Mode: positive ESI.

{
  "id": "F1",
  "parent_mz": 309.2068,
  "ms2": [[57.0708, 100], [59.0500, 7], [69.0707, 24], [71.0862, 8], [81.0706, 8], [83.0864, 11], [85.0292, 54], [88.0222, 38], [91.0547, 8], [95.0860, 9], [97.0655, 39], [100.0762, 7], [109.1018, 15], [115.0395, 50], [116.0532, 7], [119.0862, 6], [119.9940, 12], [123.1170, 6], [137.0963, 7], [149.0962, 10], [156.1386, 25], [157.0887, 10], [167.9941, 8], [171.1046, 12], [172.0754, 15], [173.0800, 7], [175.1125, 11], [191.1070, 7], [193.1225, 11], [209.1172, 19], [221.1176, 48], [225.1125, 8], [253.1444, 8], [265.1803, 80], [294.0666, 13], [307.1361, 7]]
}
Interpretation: Tentative composition C18H29O4+. Confidence 0.83. Eluted at 1783 s.
Peak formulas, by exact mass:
57.0708 = C4H9+
59.0500 = C3H7O+
69.0707 = C5H9+
71.0862 = C5H11+
81.0706 = C6H9+
83.0864 = C6H11+
85.0292 = C4H5O2+
91.0547 = C7H7+
95.0860 = C7H11+
97.0655 = C6H9O+
109.1018 = C8H13+
115.0395 = C5H7O3+
119.0862 = C9H11+
123.1170 = C9H15+
137.0963 = C9H13O+
149.0962 = C10H13O+
175.1125 = C12H15O+
191.1070 = C12H15O2+
193.1225 = C12H17O2+
221.1176 = C13H17O3+ (C5H12O lost)
225.1125 = C12H17O4+ (C6H12 lost)
253.1444 = C14H21O4+ (C4H8 lost)
265.1803 = C16H25O3+ (C2H4O lost)

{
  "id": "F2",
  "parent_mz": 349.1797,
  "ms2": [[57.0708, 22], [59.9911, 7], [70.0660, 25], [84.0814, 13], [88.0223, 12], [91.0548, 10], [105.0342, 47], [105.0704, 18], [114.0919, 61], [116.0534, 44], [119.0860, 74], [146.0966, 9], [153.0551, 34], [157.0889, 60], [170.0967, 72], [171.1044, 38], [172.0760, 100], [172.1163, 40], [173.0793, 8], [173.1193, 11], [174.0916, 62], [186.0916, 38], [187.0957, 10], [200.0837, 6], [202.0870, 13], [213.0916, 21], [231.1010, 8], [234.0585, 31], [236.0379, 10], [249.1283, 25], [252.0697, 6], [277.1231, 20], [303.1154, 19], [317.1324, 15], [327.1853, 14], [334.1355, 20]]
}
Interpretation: Candidate ion formulas, none certain: C15H29N2O5S+ (92% of fragment height). By mass alone: 146.0966 C10H12N+, 119.0860 C9H11+, 114.0919 C6H12NO+, 105.0704 C8H9+, 91.0548 C7H7+, 84.0814 C5H10N+, 70.0660 C4H8N+, 57.0708 C4H9+. Possible markers: 70.0660 (proline immonium). Eluted at 1783 s.

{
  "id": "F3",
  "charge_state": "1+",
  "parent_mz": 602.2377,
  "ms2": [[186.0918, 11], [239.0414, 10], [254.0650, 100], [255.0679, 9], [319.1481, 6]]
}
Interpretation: Candidate ion formulas, none certain: C32H37NNaO9+ (92% of fragment height). Eluted at 1784 s.

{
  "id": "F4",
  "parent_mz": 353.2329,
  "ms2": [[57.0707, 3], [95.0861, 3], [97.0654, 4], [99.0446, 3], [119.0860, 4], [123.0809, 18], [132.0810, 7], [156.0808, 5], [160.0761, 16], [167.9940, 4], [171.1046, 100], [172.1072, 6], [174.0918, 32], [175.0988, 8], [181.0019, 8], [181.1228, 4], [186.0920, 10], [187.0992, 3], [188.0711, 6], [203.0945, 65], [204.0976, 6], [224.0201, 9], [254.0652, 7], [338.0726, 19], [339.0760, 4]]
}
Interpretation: Tentative composition C20H33O5+. This spectrum alone may not be enough to confirm it. Some main peaks are unassigned, so the spectrum may be mixed. Eluted at 1784 s.

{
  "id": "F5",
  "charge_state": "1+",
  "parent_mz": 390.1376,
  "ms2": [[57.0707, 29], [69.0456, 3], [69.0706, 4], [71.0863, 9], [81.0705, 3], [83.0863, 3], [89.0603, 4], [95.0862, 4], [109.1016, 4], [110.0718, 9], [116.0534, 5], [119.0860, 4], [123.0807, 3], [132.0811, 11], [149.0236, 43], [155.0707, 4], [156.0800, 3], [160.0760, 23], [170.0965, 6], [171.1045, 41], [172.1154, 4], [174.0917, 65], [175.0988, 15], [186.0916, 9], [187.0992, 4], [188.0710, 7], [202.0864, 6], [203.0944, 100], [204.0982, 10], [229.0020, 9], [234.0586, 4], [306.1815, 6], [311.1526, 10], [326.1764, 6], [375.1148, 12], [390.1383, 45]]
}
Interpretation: Candidate ion formulas, none certain: C20H24NO5S+ (83% of fragment height). Under C20H24NO5S+: fragment formulas: 326.1764 C20H24NO3+, 234.0586 C12H12NO2S+, 202.0864 C12H12NO2+, 188.0710 C11H10NO2+, 186.0916 C12H12NO+, 160.0760 C10H10NO+, 155.0707 C8H11O3+, 149.0236 C8H5O3+, 132.0811 C9H10N+, 116.0534 C5H10NS+, 95.0862 C7H11+, 71.0863 C5H11+, 57.0707 C4H9+. Eluted at 1784 s.

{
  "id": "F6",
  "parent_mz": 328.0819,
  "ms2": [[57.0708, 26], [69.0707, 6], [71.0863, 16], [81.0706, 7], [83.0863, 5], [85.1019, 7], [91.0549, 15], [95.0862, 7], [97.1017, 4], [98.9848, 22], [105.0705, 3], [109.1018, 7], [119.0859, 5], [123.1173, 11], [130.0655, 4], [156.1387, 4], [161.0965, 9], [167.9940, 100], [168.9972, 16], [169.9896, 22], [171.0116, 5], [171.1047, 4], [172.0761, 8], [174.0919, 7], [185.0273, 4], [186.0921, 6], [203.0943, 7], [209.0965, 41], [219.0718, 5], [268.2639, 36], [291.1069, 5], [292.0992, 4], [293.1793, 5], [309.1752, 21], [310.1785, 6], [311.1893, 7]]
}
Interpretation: By mass alone: 123.1173 C9H15+, 119.0859 C9H11+, 109.1018 C8H13+, 95.0862 C7H11+, 91.0549 C7H7+, 85.1019 C6H13+, 83.0863 C6H11+, 81.0706 C6H9+, 71.0863 C5H11+, 69.0707 C5H9+, 57.0708 C4H9+. Possible markers: 91.0549 (benzyl or tropylium). Eluted at 1784 s.

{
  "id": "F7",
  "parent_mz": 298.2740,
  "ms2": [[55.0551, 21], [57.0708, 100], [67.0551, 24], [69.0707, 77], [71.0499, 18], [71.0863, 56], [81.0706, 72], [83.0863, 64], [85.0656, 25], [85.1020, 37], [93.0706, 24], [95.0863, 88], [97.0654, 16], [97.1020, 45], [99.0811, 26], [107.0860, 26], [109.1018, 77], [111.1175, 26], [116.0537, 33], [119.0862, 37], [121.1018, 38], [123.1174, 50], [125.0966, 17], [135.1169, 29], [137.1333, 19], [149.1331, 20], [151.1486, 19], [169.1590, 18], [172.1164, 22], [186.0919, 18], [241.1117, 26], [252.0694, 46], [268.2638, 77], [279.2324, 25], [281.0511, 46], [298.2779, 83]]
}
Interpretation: Losses from the precursor: CH2O to 268.2638. By mass alone: 151.1486 C11H19+, 137.1333 C10H17+, 125.0966 C8H13O+, 123.1174 C9H15+, 111.1175 C8H15+, 109.1018 C8H13+, 99.0811 C6H11O+, 97.1020 C7H13+, 97.0654 C6H9O+, 95.0863 C7H11+, 93.0706 C7H9+, 85.1020 C6H13+, 85.0656 C5H9O+, 83.0863 C6H11+, 81.0706 C6H9+, 71.0863 C5H11+, 71.0499 C4H7O+, 69.0707 C5H9+, 67.0551 C5H7+, 57.0708 C4H9+, 55.0551 C4H7+. Eluted at 1784 s.

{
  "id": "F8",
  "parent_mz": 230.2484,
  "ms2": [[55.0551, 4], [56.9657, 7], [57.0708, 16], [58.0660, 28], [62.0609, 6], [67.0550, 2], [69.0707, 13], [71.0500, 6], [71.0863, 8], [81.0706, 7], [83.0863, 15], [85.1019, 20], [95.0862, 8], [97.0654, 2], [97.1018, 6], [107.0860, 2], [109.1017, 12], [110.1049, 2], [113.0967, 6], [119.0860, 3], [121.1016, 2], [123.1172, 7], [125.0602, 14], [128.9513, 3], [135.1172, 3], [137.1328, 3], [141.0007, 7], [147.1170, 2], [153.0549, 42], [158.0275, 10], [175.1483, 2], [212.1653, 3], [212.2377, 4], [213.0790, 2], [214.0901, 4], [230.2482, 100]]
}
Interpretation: Tentative composition C14H32NO+. Confidence 0.85. Eluted at 1785 s.
Peak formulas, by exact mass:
55.0551 = C4H7+
57.0708 = C4H9+
58.0660 = C3H8N+
62.0609 = C2H8NO+
67.0550 = C5H7+
69.0707 = C5H9+
71.0500 = C4H7O+
71.0863 = C5H11+
81.0706 = C6H9+
83.0863 = C6H11+
85.1019 = C6H13+
95.0862 = C7H11+
97.1018 = C7H13+
109.1017 = C8H13+
113.0967 = C7H13O+
123.1172 = C9H15+
212.2377 = C14H30N+ (H2O lost)
230.2482 = precursor

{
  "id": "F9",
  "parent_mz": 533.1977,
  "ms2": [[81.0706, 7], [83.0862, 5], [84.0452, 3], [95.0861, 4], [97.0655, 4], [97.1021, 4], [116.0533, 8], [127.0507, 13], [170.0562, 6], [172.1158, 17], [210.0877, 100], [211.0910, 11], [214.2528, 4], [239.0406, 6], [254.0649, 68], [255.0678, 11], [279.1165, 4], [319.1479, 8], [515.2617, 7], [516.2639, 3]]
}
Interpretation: By mass alone: 170.0562 C6H8N3O3+, 127.0507 C5H7N2O2+, 81.0706 C6H9+. Eluted at 1785 s.

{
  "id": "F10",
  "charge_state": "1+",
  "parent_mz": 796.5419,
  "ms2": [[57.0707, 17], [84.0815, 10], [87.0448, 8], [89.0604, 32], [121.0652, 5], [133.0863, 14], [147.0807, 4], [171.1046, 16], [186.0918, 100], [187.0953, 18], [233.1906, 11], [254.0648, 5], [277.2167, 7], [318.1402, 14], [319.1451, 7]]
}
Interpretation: By mass alone: 89.0604 C4H9O2+, 87.0448 C4H7O2+, 84.0815 C5H10N+, 57.0707 C4H9+. Possible markers: 89.0604 (polyethylene glycol unit). Eluted at 1785 s.

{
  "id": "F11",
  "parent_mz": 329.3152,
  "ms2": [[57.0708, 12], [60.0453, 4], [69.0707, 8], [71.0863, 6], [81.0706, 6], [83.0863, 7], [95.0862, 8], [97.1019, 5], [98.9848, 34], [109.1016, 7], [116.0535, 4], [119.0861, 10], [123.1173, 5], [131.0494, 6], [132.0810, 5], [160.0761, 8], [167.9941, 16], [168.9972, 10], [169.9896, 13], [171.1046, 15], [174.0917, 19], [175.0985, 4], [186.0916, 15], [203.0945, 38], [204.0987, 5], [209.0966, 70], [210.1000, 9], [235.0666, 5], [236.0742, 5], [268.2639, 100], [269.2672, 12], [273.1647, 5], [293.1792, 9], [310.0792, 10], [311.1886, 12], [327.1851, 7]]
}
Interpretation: By mass alone: 123.1173 C9H15+, 119.0861 C9H11+, 109.1016 C8H13+, 95.0862 C7H11+, 83.0863 C6H11+, 81.0706 C6H9+, 71.0863 C5H11+, 69.0707 C5H9+, 57.0708 C4H9+. Eluted at 1785 s.

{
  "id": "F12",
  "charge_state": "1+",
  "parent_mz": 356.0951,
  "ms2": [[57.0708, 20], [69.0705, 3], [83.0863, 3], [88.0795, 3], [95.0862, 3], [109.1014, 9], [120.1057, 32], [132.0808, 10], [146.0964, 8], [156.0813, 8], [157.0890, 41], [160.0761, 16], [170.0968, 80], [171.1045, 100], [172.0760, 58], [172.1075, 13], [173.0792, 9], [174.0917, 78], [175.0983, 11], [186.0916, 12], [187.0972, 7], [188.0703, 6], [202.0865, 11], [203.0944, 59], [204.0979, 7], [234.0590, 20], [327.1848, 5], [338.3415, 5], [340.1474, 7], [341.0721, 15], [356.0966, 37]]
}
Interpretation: Tentative composition C19H18NO4S+. Confidence 0.64. Eluted at 1785 s.
Ranked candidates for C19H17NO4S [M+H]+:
0.23 (4-formylphenyl) 5-(dimethylamino)naphthalene-1-sulfonate, CN(C)c1cccc2c(S(=O)(=O)Oc3ccc(C=O)cc3)cccc12
0.15 (3-formylphenyl) 5-(dimethylamino)naphthalene-1-sulfonate, CN(C)c1cccc2c(S(=O)(=O)Oc3cccc(C=O)c3)cccc12
0.05 CN(C)c1cccc2c(S(=O)(=O)Oc3ccccc3C=O)cccc12 (in silico)
0.57 none of these
Peak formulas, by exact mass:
57.0708 = C4H9+
132.0808 = C9H10N+
146.0964 = C10H12N+
156.0813 = C11H10N+
157.0890 = C11H11N+•
160.0761 = C10H10NO+
172.0760 = C11H10NO+
186.0916 = C12H12NO+
202.0865 = C12H12NO2+
203.0944 = C12H13NO2+•
234.0590 = C12H12NO2S+
341.0721 = C18H15NO4S+•
356.0966 = precursor

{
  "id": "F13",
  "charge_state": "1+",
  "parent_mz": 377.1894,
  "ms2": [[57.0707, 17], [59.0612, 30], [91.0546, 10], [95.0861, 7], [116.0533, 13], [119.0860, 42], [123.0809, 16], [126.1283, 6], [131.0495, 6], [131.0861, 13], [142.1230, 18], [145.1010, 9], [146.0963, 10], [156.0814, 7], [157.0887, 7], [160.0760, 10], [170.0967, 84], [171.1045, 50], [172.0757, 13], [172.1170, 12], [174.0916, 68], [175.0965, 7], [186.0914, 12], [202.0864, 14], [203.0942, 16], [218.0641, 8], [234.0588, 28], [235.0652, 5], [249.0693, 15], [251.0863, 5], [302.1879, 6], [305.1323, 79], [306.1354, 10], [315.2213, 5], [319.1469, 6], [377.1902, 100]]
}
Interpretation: By mass alone: 156.0814 C11H10N+, 131.0861 C10H11+, 126.1283 C8H16N+, 123.0809 C8H11O+, 119.0860 C9H11+, 95.0861 C7H11+, 91.0546 C7H7+, 59.0612 C2H7N2+, 57.0707 C4H9+. Eluted at 1786 s.

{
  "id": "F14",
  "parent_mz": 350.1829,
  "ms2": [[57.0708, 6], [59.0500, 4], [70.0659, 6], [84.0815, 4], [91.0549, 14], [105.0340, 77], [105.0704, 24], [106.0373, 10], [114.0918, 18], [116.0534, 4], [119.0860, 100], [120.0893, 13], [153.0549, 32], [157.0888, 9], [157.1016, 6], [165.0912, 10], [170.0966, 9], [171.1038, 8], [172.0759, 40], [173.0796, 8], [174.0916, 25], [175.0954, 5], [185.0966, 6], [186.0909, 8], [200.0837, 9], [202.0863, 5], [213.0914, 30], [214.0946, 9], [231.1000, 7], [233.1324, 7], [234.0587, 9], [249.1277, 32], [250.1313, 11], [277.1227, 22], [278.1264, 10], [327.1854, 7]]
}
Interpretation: By mass alone: 157.1016 C12H13+, 119.0860 C9H11+, 114.0918 C6H12NO+, 105.0704 C8H9+, 91.0549 C7H7+, 70.0659 C4H8N+, 57.0708 C4H9+. Eluted at 1786 s.

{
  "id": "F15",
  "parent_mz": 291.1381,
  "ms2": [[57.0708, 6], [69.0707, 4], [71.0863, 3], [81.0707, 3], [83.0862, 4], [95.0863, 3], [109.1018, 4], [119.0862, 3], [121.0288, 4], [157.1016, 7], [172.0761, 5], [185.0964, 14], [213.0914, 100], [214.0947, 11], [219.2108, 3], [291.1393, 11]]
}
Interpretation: Tentative composition C20H19O2+. Confidence 0.57. Eluted at 1786 s.
Peak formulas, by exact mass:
57.0708 = C4H9+
109.1018 = C8H13+
157.1016 = C12H13+
185.0964 = C13H13O+
213.0914 = C14H13O2+ (C6H6 lost)
291.1393 = precursor

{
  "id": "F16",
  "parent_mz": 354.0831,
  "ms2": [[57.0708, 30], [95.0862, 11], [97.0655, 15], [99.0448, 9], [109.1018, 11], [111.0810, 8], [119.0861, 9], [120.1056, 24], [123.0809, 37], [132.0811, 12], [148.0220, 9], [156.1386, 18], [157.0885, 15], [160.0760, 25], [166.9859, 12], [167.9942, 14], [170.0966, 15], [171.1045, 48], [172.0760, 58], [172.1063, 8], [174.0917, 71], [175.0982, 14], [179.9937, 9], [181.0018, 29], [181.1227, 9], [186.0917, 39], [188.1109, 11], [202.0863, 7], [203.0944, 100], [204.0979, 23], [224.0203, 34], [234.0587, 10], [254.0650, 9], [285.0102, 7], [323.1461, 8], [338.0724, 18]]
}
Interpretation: Candidate ion formulas, none certain: C15H16NO9+ (80% of fragment height); C16H20NO4S2+ (88% of fragment height). Under C15H16NO9+: fragment formulas: 224.0203 C9H6NO6+, 186.0917 C12H12NO+, 172.0760 C11H10NO+, 160.0760 C10H10NO+, 132.0811 C9H10N+, 123.0809 C8H11O+, 119.0861 C9H11+, 111.0810 C7H11O+, 99.0448 C5H7O2+, 97.0655 C6H9O+, 95.0862 C7H11+, 57.0708 C4H9+. Eluted at 1787 s.

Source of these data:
Source given for the study: environmental samples
Sample: material: fracking fluid; method: amino acid targeted analysis
Study: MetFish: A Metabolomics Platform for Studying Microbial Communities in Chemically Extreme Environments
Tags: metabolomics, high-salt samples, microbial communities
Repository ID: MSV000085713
